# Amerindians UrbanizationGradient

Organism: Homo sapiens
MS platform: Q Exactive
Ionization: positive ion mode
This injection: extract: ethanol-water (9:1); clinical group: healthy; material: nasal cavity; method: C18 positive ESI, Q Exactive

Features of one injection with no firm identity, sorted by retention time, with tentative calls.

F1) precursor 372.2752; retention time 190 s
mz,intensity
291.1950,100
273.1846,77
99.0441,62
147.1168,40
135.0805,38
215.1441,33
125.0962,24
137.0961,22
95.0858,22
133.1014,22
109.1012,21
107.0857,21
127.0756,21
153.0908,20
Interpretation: C20H38NO5+; most likely C20H34O5 as [M+NH4]+. No structure assigned. This scan alone may not settle the call. Confidence 0.77.
Peak formulas, by exact mass: 95.0858 C7H11+; 99.0441 C5H7O2+; 107.0857 C8H11+; 109.1012 C8H13+; 127.0756 C7H11O2+; 135.0805 C9H11O+; 137.0961 C9H13O+; 147.1168 C11H15+; 153.0908 C9H13O2+; 273.1846 C18H25O2+ loss of C2H13NO3; 291.1950 C18H27O3+ loss of C2H11NO2

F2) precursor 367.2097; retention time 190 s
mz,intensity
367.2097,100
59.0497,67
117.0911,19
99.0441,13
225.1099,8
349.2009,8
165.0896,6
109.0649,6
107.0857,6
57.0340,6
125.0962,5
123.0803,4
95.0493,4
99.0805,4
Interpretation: Best ion formula, uncertain: C20H31O6+. This scan alone may not settle the call. Confidence 0.80.
Peak formulas, by exact mass: 57.0340 C3H5O+; 59.0497 C3H7O+; 95.0493 C6H7O+; 99.0441 C5H7O2+; 99.0805 C6H11O+; 107.0857 C8H11+; 109.0649 C7H9O+; 117.0911 C6H13O2+; 123.0803 C8H11O+; 349.2009 C20H29O5+ loss of H2O; 367.2097 C20H31O6+ precursor

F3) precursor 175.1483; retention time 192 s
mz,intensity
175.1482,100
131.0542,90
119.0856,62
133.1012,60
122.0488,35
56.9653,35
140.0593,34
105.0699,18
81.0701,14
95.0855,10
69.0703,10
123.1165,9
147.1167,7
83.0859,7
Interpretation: Composition C13H19+; not identified further.

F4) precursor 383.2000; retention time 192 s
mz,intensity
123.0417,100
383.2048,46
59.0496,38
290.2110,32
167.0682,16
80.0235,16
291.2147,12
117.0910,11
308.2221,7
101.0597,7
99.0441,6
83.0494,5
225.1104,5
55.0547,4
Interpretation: Small ions: 117.0910 C6H13O2+, 101.0597 C5H9O2+, 99.0441 C5H7O2+, 80.0235 C3H2N3+, 59.0496 C3H7O+. No formula scored well. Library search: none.

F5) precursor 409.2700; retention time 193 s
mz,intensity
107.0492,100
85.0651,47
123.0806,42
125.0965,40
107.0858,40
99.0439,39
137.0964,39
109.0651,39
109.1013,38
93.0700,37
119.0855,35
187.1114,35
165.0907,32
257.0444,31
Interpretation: Small ions: 137.0964 C9H13O+, 123.0806 C8H11O+, 119.0855 C9H11+, 109.1013 C8H13+, 109.0651 C7H9O+, 107.0858 C8H11+, 107.0492 C7H7O+, 93.0700 C7H9+, 85.0651 C5H9O+. Formula candidates: C22H37N2O5+ (score 0.47, explains 87%); C20H42O6P+ (score 0.09, explains 87%). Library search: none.

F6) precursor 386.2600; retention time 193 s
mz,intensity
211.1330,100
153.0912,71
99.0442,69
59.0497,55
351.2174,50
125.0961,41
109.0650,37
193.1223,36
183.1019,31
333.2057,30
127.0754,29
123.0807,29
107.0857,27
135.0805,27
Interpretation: Small ions: 135.0805 C9H11O+, 127.0754 C7H11O2+, 123.0807 C8H11O+, 109.0650 C7H9O+, 107.0857 C8H11+, 99.0442 C5H7O2+, 59.0497 C3H7O+. No formula scored well. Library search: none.

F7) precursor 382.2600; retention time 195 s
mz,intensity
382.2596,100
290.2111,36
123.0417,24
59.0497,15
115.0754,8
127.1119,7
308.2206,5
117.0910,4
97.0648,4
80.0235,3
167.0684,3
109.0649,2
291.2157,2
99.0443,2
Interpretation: C21H36NO5+; most likely C21H35NO5 as [M+H]+. No structure assigned. Confidence 0.74.
Peak formulas, by exact mass: 59.0497 C3H7O+; 97.0648 C6H9O+; 99.0443 C5H7O2+; 109.0649 C7H9O+; 115.0754 C6H11O2+; 117.0910 C6H13O2+; 127.1119 C8H15O+; 290.2111 C18H28NO2+ loss of C3H8O3; 308.2206 C18H30NO3+ loss of C3H6O2; 382.2596 C21H36NO5+ precursor

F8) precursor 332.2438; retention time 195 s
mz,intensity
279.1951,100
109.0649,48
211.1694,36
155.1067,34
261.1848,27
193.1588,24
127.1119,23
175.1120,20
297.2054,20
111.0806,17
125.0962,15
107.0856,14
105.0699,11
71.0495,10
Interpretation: C17H34NO5+; most likely C17H30O5 as [M+NH4]+. No structure assigned. Confidence 0.76.
Peak formulas, by exact mass: 71.0495 C4H7O+; 105.0699 C8H9+; 107.0856 C8H11+; 109.0649 C7H9O+; 111.0806 C7H11O+; 127.1119 C8H15O+; 155.1067 C9H15O2+ loss of C8H19NO3; 175.1120 C12H15O+ loss of C5H19NO4; 211.1694 C13H23O2+ loss of C4H11NO3; 261.1848 C17H25O2+ loss of H9NO3; 279.1951 C17H27O3+ loss of 2 H2O + NH3; 297.2054 C17H29O4+ loss of H2O + NH3

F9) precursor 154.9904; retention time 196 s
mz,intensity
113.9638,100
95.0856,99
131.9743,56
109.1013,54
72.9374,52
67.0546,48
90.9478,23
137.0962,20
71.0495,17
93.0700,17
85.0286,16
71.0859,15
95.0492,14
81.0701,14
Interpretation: Probably not a sample metabolite as such: iron adduct ion, FeC4H7N2O+. This scan alone may not settle the call. Confidence 0.93.

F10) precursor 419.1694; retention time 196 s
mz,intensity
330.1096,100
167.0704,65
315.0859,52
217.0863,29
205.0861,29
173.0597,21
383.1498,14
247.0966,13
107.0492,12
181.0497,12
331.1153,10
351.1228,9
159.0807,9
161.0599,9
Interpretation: [M+H]+ of C22H26O8; probably syringaresinol, COc1cc(C2OCC3C(c4cc(OC)c(O)c(OC)c4)OCC23)cc(OC)c1O or a near isomer. Confidence 0.78.
Structure candidates for C22H26O8 [M+H]+, most likely first: syringaresinol, COc1cc(C2OCC3C(c4cc(OC)c(O)c(OC)c4)OCC23)cc(OC)c1O (0.33); something else (0.67)
Peak formulas, by exact mass: 107.0492 C7H7O+; 159.0807 C11H11O+; 161.0599 C10H9O2+; 167.0704 C9H11O3+; 173.0597 C11H9O2+; 181.0497 C9H9O4+; 205.0861 C12H13O3+; 217.0863 C13H13O3+; 247.0966 C14H15O4+ loss of C8H12O4; 315.0859 C17H15O6+ loss of C5H12O2; 330.1096 C18H18O6+•; 351.1228 C21H19O5+ loss of CH8O3; 383.1498 C22H23O6+ loss of 2 H2O

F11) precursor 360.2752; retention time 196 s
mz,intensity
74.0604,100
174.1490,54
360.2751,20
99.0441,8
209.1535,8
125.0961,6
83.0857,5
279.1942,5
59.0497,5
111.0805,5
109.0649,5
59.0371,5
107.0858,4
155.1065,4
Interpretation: Best ion formula, uncertain: C19H38NO5+. This scan alone may not settle the call. Confidence 0.74.
Peak formulas, by exact mass: 59.0497 C3H7O+; 74.0604 C3H8NO+; 83.0857 C6H11+; 99.0441 C5H7O2+; 107.0858 C8H11+; 109.0649 C7H9O+; 111.0805 C7H11O+; 155.1065 C9H15O2+; 174.1490 C9H20NO2+ loss of C10H18O3; 279.1942 C17H27O3+ loss of C2H11NO2; 360.2751 C19H38NO5+ precursor

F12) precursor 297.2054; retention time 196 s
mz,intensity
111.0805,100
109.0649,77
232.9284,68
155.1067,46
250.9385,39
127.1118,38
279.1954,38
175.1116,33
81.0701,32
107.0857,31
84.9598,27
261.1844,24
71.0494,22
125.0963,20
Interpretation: Best ion formula, uncertain: C17H29O4+. Confidence 0.81.
Peak formulas, by exact mass: 71.0494 C4H7O+; 81.0701 C6H9+; 107.0857 C8H11+ loss of C9H18O4; 109.0649 C7H9O+ loss of C10H20O3; 111.0805 C7H11O+ loss of C10H18O3; 127.1118 C8H15O+ loss of C9H14O3; 155.1067 C9H15O2+ loss of C8H14O2; 261.1844 C17H25O2+ loss of 2 H2O; 279.1954 C17H27O3+ loss of H2O

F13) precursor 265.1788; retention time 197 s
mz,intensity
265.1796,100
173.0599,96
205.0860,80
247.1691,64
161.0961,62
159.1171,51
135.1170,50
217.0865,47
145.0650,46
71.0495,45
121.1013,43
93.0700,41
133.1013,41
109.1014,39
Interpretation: Composition C16H25O3+; not identified further. Confidence 0.98.
Peak formulas, by exact mass: 71.0495 C4H7O+ loss of C12H18O2; 93.0700 C7H9+ loss of C9H16O3; 109.1014 C8H13+ loss of C8H12O3; 135.1170 C10H15+ loss of C6H10O3; 145.0650 C10H9O+ loss of C6H16O2; 159.1171 C12H15+ loss of C4H10O3; 161.0961 C11H13O+ loss of C5H12O2; 247.1691 C16H23O2+ loss of H2O; 265.1796 C16H25O3+ precursor

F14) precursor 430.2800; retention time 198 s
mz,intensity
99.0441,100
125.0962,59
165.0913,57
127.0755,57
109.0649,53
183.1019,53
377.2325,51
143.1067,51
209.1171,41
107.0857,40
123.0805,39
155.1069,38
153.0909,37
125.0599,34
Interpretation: C22H40NO7+; most likely C22H36O7 as [M+NH4]+. No structure assigned. This scan alone may not settle the call. Confidence 0.83.
Peak formulas, by exact mass: 99.0441 C5H7O2+; 107.0857 C8H11+; 109.0649 C7H9O+; 123.0805 C8H11O+; 125.0599 C7H9O2+; 127.0755 C7H11O2+; 143.1067 C8H15O2+; 153.0909 C9H13O2+; 155.1069 C9H15O2+; 165.0913 C10H13O2+; 183.1019 C10H15O3+; 209.1171 C12H17O3+; 377.2325 C22H33O5+ loss of 2 H2O + NH3

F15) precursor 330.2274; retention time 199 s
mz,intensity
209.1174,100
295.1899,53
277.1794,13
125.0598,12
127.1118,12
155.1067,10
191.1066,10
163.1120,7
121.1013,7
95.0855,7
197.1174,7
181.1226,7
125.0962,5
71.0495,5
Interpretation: C17H32NO5+; most likely C17H28O5 as [M+NH4]+. No structure assigned. Confidence 0.99.
Peak formulas, by exact mass: 71.0495 C4H7O+; 95.0855 C7H11+; 125.0598 C7H9O2+; 127.1118 C8H15O+; 155.1067 C9H15O2+ loss of C8H17NO3; 163.1120 C11H15O+ loss of C6H17NO4; 181.1226 C11H17O2+ loss of C6H15NO3; 197.1174 C11H17O3+ loss of C6H15NO2; 277.1794 C17H25O3+ loss of 2 H2O + NH3; 295.1899 C17H27O4+ loss of H2O + NH3

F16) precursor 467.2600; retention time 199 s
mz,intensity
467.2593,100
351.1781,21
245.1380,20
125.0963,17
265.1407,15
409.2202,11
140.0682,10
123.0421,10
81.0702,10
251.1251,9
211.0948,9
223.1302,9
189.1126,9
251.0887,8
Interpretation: C23H40NaO8+; most likely C23H40O8 as [M+Na]+. No structure assigned. This scan alone may not settle the call. Confidence 0.76.
Peak formulas, by exact mass: 81.0702 C6H9+; 123.0421 C5H8NaO2+; 189.1126 C9H17O4+; 211.0948 C9H16NaO4+; 223.1302 C11H20NaO3+; 245.1380 C12H21O5+; 251.0887 C11H16NaO5+; 251.1251 C12H20NaO4+; 265.1407 C13H22NaO4+; 351.1781 C17H28NaO6+ loss of C6H12O2; 467.2593 C23H40NaO8+ precursor

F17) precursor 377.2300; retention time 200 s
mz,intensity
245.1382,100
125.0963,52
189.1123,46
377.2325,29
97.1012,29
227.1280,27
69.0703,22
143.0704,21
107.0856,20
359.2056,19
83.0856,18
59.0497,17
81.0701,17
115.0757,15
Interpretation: Best ion formula, uncertain: C22H33O5+. The call may need more than this one scan. Confidence 0.57.
Peak formulas, by exact mass: 59.0497 C3H7O+; 69.0703 C5H9+; 81.0701 C6H9+; 83.0856 C6H11+; 97.1012 C7H13+; 107.0856 C8H11+; 115.0757 C6H11O2+; 143.0704 C7H11O3+; 189.1123 C9H17O4+ loss of C13H16O; 227.1280 C12H19O4+ loss of C10H14O; 245.1382 C12H21O5+ loss of C10H12; 377.2325 C22H33O5+ precursor

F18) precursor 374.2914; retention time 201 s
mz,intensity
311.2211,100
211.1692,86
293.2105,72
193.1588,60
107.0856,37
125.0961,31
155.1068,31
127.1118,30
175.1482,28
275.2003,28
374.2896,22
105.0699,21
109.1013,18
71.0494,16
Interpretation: Small ions: 155.1068 C9H15O2+, 127.1118 C8H15O+, 109.1013 C8H13+, 107.0856 C8H11+, 105.0699 C8H9+, 71.0494 C4H7O+. Formula candidates: C20H40NO5+ (score 0.49, explains 100%). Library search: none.

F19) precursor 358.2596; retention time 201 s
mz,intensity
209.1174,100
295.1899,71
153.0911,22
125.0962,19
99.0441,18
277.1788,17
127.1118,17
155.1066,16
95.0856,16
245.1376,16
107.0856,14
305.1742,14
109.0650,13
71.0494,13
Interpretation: Best ion formula, uncertain: C19H36NO5+. Confidence 0.64.
Peak formulas, by exact mass: 71.0494 C4H7O+; 95.0856 C7H11+; 99.0441 C5H7O2+; 107.0856 C8H11+; 109.0650 C7H9O+; 127.1118 C8H15O+; 153.0911 C9H13O2+; 155.1066 C9H15O2+; 245.1376 C12H21O5+ loss of C7H15N; 277.1788 C17H25O3+ loss of C2H11NO2; 295.1899 C17H27O4+ loss of C2H9NO

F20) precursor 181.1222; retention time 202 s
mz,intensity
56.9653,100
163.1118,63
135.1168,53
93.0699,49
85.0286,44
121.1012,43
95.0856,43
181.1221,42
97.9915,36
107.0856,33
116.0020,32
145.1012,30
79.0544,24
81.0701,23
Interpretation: Composition C11H17O2+; not identified further. Confidence 1.00.
Peak formulas, by exact mass: 79.0544 C6H7+ loss of C5H10O2; 81.0701 C6H9+ loss of C5H8O2; 85.0286 C4H5O2+ loss of C7H12; 93.0699 C7H9+ loss of C4H8O2; 95.0856 C7H11+ loss of C4H6O2; 107.0856 C8H11+ loss of C3H6O2; 135.1168 C10H15+ loss of CH2O2; 145.1012 C11H13+ loss of 2 H2O; 163.1118 C11H15O+ loss of H2O; 181.1221 C11H17O2+ precursor

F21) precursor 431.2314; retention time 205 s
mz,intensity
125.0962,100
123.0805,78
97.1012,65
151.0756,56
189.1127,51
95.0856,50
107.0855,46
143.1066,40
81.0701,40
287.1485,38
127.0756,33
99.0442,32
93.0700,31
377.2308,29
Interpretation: Small ions: 127.0756 C7H11O2+, 123.0805 C8H11O+, 107.0855 C8H11+, 99.0442 C5H7O2+, 97.1012 C7H13+, 95.0856 C7H11+, 93.0700 C7H9+, 81.0701 C6H9+. No formula scored well. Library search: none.

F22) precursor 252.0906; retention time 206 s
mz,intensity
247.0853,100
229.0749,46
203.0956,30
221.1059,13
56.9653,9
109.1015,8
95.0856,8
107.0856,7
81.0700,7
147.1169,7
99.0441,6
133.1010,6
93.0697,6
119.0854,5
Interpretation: Small ions: 147.1169 C11H15+, 119.0854 C9H11+, 109.1015 C8H13+, 107.0856 C8H11+, 99.0441 C5H7O2+, 95.0856 C7H11+, 93.0697 C7H9+, 81.0700 C6H9+. No formula scored well. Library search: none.

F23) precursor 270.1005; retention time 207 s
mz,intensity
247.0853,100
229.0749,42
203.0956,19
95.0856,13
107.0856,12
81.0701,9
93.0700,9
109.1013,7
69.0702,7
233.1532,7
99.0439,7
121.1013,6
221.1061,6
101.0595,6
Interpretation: Small ions: 109.1013 C8H13+, 107.0856 C8H11+, 95.0856 C7H11+, 93.0700 C7H9+, 81.0701 C6H9+, 69.0702 C5H9+. No formula scored well. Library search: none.

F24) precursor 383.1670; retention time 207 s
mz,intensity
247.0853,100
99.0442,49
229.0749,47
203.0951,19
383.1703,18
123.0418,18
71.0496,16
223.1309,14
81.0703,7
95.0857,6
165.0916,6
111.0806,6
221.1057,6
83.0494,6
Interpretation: Best ion formula, uncertain: C17H28NaO8+. The call may need more than this one scan. Much of the strong signal is not assigned to this ion.

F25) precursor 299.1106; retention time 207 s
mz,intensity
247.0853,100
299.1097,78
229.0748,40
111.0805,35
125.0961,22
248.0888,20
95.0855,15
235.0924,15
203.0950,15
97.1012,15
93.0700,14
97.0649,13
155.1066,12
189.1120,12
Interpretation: Best ion formula, uncertain: C12H20NaO7+.

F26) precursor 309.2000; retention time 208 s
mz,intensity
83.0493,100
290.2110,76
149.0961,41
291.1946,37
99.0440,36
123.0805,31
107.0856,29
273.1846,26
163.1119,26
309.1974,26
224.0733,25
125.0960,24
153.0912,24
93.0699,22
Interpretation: Small ions: 163.1119 C11H15O+, 123.0805 C8H11O+, 107.0856 C8H11+, 93.0699 C7H9+, 83.0493 C5H7O+. No formula scored well. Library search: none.

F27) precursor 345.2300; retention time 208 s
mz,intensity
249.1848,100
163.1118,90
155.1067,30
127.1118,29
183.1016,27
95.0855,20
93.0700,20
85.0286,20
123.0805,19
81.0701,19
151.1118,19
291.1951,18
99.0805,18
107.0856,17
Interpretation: Small ions: 155.1067 C9H15O2+, 151.1118 C10H15O+, 127.1118 C8H15O+, 123.0805 C8H11O+, 107.0856 C8H11+, 99.0805 C6H11O+, 95.0855 C7H11+, 93.0700 C7H9+, 85.0286 C4H5O2+, 81.0701 C6H9+. No formula scored well. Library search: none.

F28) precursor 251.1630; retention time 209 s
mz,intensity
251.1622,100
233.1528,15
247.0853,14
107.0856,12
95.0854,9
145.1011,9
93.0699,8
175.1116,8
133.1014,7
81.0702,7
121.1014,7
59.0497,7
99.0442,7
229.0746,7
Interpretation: Losses from the precursor: H2O to 233.1528. Small ions: 145.1011 C11H13+, 107.0856 C8H11+, 99.0442 C5H7O2+, 95.0854 C7H11+, 93.0699 C7H9+, 81.0702 C6H9+, 59.0497 C3H7O+. No formula scored well. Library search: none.

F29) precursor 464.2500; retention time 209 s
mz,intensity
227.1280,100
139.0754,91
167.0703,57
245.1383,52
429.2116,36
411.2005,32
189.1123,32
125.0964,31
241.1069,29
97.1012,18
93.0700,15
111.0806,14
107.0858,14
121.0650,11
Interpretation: Best ion formula, uncertain: C21H38NO10+.
Peak formulas, by exact mass: 93.0700 C7H9+; 97.1012 C7H13+; 107.0858 C8H11+; 111.0806 C7H11O+; 121.0650 C8H9O+; 139.0754 C8H11O2+; 167.0703 C9H11O3+; 189.1123 C9H17O4+; 227.1280 C12H19O4+; 241.1069 C12H17O5+; 245.1383 C12H21O5+; 411.2005 C21H31O8+ loss of 2 H2O + NH3; 429.2116 C21H33O9+ loss of H2O + NH3
